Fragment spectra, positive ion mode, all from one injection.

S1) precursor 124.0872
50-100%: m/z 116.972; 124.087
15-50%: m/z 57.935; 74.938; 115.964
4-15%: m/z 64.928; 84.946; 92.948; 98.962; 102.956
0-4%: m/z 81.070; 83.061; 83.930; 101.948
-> Likely inorganic or metal-containing ion. Eluted at 7.8 min.

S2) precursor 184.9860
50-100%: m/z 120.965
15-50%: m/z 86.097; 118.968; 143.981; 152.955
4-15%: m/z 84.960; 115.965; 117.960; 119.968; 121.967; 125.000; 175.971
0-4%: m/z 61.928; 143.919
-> Likely inorganic or metal-containing ion. Eluted at 7.7 min.

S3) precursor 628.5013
50-100%: m/z 89.060 [C4H9O2+]; 133.086 [C6H13O3+]
15-50%: m/z 177.113 [C8H17O4+]
4-15%: m/z 87.044 [C4H7O2+]; 415.254 [C18H39O10+]
0-4%: m/z 221.139
-> Tentatively CCCCCCCCCCCCCCOCCOCCOCCOCCOCCOCCOCCOCCOCCO or a related isomer (C32H66O10, [M+NH4]+). Class: Organooxygen compounds. Eluted at 7.7 min.
Chance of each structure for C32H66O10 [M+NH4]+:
0.66 CCCCCCCCCCCCCCOCCOCCOCCOCCOCCOCCOCCOCCOCCO
0.34 not listed

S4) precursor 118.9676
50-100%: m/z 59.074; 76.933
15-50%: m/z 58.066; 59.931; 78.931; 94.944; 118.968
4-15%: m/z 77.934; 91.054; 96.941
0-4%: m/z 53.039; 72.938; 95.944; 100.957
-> Likely inorganic or metal-containing ion. Eluted at 7.6 min.

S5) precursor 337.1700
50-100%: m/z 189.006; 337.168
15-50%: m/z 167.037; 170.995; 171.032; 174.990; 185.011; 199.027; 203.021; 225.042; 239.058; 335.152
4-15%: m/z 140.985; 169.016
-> Likely nickel adduct ion: NiC15H35O2S+. Eluted at 7.9 min.

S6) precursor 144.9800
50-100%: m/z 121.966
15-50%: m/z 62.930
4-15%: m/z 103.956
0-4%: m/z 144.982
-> Likely inorganic or metal-containing ion. A better scan would help confirm this. Eluted at 7.8 min.

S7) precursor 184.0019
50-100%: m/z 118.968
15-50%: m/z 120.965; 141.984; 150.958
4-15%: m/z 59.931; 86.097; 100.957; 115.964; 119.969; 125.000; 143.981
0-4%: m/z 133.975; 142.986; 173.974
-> Likely inorganic or metal-containing ion. Eluted at 7.7 min.

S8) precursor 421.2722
50-100%: m/z 155.011 [C3H8O5P+]; 183.042 [C5H12O5P+]
15-50%: m/z 98.984 [H4O4P+]
4-15%: m/z 71.086 [C5H11+]; 71.095; 85.102 [C6H13+]; 87.908; 95.086 [C7H11+]; 116.971; 219.852
-> Tentative composition C21H42O6P+. Eluted at 7.6 min.

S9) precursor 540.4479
50-100%: m/z 89.060; 133.086
15-50%: m/z 177.112; 327.202 [C14H31O8+]
0-4%: m/z 87.044; 239.150
-> Tentatively CCCCCCCCCCCCCCOCCOCCOCCOCCOCCOCCOCCO or a related isomer (C28H58O8, [M+NH4]+). Class: Organooxygen compounds. Eluted at 7.8 min.
Chance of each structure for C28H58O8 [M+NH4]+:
0.61 CCCCCCCCCCCCCCOCCOCCOCCOCCOCCOCCOCCO
0.39 not listed

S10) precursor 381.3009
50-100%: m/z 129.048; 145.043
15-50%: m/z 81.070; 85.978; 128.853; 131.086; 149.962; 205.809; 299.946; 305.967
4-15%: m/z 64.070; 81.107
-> Ion formula C23H41O4+; adduct and structure open. A better scan would help confirm this. Eluted at 7.6 min.

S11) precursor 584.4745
50-100%: m/z 89.060 [C4H9O2+]; 133.086 [C6H13O3+]
15-50%: m/z 177.112 [C8H17O4+]; 371.228 [C16H35O9+]
0-4%: m/z 87.044; 221.139; 327.203
-> Tentatively CCCCCCCCCCCCCCOCCOCCOCCOCCOCCOCCOCCOCCO or a related isomer (C30H62O9, [M+NH4]+). Class: Organooxygen compounds. Eluted at 7.7 min.
Chance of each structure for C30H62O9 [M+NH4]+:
0.60 CCCCCCCCCCCCCCOCCOCCOCCOCCOCCOCCOCCOCCO
0.40 not listed

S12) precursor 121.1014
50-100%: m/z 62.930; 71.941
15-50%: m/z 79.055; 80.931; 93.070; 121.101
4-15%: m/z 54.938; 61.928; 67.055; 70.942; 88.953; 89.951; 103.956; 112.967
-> Ion formula C9H13+; adduct and structure open. Possibly formed in the source. Much of the strong signal is not assigned to this ion. Eluted at 7.8 min.

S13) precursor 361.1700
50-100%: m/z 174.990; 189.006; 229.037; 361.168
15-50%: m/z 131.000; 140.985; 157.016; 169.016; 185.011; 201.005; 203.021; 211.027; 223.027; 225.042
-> Likely nickel adduct ion: NiC17H35O2S+. Eluted at 7.8 min.

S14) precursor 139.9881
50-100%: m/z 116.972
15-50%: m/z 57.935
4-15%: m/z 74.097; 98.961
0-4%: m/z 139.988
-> Likely inorganic or metal-containing ion. A better scan would help confirm this. Eluted at 7.8 min.

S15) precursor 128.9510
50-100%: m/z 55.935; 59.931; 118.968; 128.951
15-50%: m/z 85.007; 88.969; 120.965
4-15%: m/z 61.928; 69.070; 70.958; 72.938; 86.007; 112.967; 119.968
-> Likely inorganic or metal-containing ion. Eluted at 7.7 min.

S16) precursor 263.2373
50-100%: m/z 81.070 [C6H9+]; 95.086 [C7H11+]; 263.237 [precursor]
15-50%: m/z 67.055 [C5H7+]; 93.070 [C7H9+]; 109.101 [C8H13+]; 119.086 [C9H11+]; 121.101 [C9H13+]; 123.117 [C9H15+]; 133.101 [C10H13+]; 135.117 [C10H15+]; 147.117 [C11H15+]; 245.227 [C18H29+ (H2O lost)]
4-15%: m/z 149.133 [C11H17+]
-> Ion formula C18H31O+; adduct and structure open. Class: Fatty Acyls. Eluted at 7.9 min.

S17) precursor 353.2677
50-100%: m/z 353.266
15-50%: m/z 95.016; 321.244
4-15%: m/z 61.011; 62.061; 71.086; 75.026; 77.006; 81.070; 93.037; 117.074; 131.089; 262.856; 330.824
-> By mass alone: 81.070 C6H9+, 71.086 C5H11+, 62.061 C2H8NO+. Eluted at 7.6 min.

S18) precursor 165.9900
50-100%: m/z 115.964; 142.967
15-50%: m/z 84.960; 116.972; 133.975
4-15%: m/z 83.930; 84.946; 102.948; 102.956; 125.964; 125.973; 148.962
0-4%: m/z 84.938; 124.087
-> Likely inorganic or metal-containing ion. Eluted at 7.7 min.

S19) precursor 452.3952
50-100%: m/z 89.060; 133.086; 239.149 [C10H23O6+]
4-15%: m/z 151.097 [C6H15O4+]; 177.113
0-4%: m/z 90.063; 186.948; 195.123; 240.153
-> Likely CCCCCCCCCCCCCCOCCOCCOCCOCCOCCO or a close isomer (C24H50O6, [M+NH4]+). Class: Organooxygen compounds. Eluted at 7.8 min.
Chance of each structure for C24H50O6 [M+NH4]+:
0.75 CCCCCCCCCCCCCCOCCOCCOCCOCCOCCO
0.25 not listed

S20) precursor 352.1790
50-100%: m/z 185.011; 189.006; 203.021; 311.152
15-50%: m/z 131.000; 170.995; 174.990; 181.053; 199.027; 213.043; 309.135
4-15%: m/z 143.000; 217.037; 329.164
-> Likely metal adduct ion. Eluted at 7.7 min.

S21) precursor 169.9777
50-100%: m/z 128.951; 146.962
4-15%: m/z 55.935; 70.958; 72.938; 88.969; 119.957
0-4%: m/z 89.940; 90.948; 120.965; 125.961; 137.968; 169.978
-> Likely inorganic or metal-containing ion. Eluted at 7.6 min.

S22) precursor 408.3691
50-100%: m/z 89.060; 133.087; 195.123 [C8H19O5+]
15-50%: m/z 169.027
4-15%: m/z 113.000; 114.954; 177.113; 184.075; 196.127; 224.042
-> Tentatively 2-[2-[2-(2-tetradecoxyethoxy)ethoxy]ethoxy]ethanol, CCCCCCCCCCCCCCOCCOCCOCCOCCO or a related isomer (C22H46O5, [M+NH4]+). Class: Organooxygen compounds. Eluted at 7.9 min.
Chance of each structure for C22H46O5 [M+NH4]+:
0.62 2-[2-[2-(2-tetradecoxyethoxy)ethoxy]ethoxy]ethanol, CCCCCCCCCCCCCCOCCOCCOCCOCCO
0.38 not listed

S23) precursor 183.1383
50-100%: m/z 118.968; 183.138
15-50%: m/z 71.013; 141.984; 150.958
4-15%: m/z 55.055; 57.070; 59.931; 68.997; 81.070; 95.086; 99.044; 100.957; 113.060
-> Tentative composition C11H19O2+. Much of the strong signal is not assigned to this ion. Eluted at 7.9 min.

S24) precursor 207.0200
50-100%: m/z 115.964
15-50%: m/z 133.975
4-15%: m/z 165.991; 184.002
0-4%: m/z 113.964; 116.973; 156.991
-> Likely inorganic or metal-containing ion. A better scan would help confirm this. Eluted at 7.7 min.

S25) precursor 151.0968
50-100%: m/z 89.060 [C4H9O2+ (*CCOCCO)]
15-50%: m/z 95.086
4-15%: m/z 67.055 [C5H7+ (CH8O4 lost)]; 81.070; 88.004; 97.010; 107.960; 109.959; 118.968; 146.975
0-4%: m/z 81.034; 109.076; 109.101; 110.072
-> Likely Triethylene glycol, OCCOCCOCCO (C6H14O4, [M+H]+). Class: Organooxygen compounds. Eluted at 7.9 min.
Chance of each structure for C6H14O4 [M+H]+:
0.81 Triethylene glycol, OCCOCCOCCO
0.19 not listed

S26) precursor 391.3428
50-100%: m/z 89.060
15-50%: m/z 133.086; 195.123 [C8H19O5+]
4-15%: m/z 151.097 [C6H15O4+]; 177.113
0-4%: m/z 107.070; 193.862
-> Likely 2-[2-[2-(2-tetradecoxyethoxy)ethoxy]ethoxy]ethanol, CCCCCCCCCCCCCCOCCOCCOCCOCCO or a close isomer (C22H46O5, [M+H]+). Class: Organooxygen compounds. Eluted at 7.8 min.
Chance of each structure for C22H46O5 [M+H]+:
0.72 2-[2-[2-(2-tetradecoxyethoxy)ethoxy]ethoxy]ethanol, CCCCCCCCCCCCCCOCCOCCOCCOCCO
0.28 not listed

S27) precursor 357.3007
50-100%: m/z 69.070 [C5H9+]; 81.070 [C6H9+]; 83.086 [C6H11+]; 95.086 [C7H11+]; 121.101 [C9H13+]; 135.117 [C10H15+]; 247.242 [C18H31+]; 265.253 [C18H33O+ (C3H8O3 lost)]
15-50%: m/z 57.070 [C4H9+]; 97.101 [C7H13+]; 107.086 [C8H11+]; 109.101 [C8H13+]; 149.133 [C11H17+]; 339.290 [C21H39O3+ (H2O lost)]
-> A weak lead: MG 18:1, C21H40O4, [M+H]+. Eluted at 7.8 min.

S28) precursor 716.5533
50-100%: m/z 89.060 [C4H9O2+]; 133.086 [C6H13O3+]
15-50%: m/z 177.112 [C8H17O4+]
4-15%: m/z 87.044 [C4H7O2+]; 184.073 [C9H12O4+•]
0-4%: m/z 117.091; 221.140; 371.814; 503.305
-> C36H78NO12+; most likely C36H74O12 as [M+NH4]+. No structure assigned. Class: Organooxygen compounds. Eluted at 7.6 min.
Chance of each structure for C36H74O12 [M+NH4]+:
0.46 CCCCCCCCCCCCCCOCCOCCOCCOCCOCCOCCOCCOCCOCCOCCOCCO
0.54 not listed

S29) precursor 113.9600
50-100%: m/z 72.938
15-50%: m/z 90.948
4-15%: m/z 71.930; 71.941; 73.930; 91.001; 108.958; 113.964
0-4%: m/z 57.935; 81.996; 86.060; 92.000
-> Likely inorganic or metal-containing ion. Eluted at 7.6 min.

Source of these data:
Organism or sample type: Mus musculus
Mass spectrometer: Q Exactive
Method: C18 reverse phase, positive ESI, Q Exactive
Sex: female
Extract: methanol-water (1:1)
Material: adrenal gland
Data set: ABX 3D Mouse Plates 17-21
